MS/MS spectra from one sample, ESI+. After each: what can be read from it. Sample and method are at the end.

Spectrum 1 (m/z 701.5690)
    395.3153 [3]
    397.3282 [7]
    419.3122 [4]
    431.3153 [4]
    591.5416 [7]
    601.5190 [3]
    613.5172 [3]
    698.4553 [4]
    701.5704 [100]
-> Ion formula probably C42H78NaO6+. It comes off at 11.1 min.

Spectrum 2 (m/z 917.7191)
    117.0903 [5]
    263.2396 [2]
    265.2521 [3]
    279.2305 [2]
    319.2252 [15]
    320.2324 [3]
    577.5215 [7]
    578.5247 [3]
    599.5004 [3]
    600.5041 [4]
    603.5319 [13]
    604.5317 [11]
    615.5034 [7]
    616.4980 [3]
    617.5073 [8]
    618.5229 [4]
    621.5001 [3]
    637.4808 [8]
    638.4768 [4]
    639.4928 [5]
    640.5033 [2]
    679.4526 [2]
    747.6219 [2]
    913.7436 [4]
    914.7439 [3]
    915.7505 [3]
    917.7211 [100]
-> Ion formula probably C57H98NaO7+. This scan alone may not settle the call. It comes off at 11.2 min.

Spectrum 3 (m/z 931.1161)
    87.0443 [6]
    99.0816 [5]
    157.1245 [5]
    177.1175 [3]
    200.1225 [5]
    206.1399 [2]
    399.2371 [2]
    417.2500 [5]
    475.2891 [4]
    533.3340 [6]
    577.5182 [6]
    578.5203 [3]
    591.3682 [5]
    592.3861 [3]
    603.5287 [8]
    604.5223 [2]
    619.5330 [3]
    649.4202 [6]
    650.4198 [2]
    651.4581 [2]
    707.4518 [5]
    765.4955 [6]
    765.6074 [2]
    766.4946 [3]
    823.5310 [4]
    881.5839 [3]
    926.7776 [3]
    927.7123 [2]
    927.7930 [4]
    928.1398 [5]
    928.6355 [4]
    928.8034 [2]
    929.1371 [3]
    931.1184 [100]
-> Small ions: 99.0816 C6H11O+, 87.0443 C4H7O2+. It comes off at 11.3 min.

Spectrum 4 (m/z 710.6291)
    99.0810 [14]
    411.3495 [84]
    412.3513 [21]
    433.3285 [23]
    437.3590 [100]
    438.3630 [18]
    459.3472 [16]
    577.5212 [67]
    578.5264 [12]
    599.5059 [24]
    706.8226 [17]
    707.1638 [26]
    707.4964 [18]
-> Ion formula probably C43H84NO6+. The call may need more than this one scan. It comes off at 12.2 min.

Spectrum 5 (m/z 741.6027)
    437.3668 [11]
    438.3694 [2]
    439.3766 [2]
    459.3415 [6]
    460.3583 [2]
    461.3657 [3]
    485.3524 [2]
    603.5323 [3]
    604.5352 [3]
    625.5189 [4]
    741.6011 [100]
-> The ion is C45H82NaO6+. It comes off at 12.3 min.

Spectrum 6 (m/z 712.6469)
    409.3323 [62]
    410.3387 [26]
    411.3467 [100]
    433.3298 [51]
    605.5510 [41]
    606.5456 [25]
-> Ion formula probably C43H86NO6+. It comes off at 12.5 min.

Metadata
Source given for the study: food metagenome
Acquired on: maXis
Material: food
Extract: ethanol-water
Method: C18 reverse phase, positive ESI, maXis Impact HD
Data set: GFOP - Food - Plate1-26;28
Keywords: Food, Global FoodOmics, GFOP, Beverage
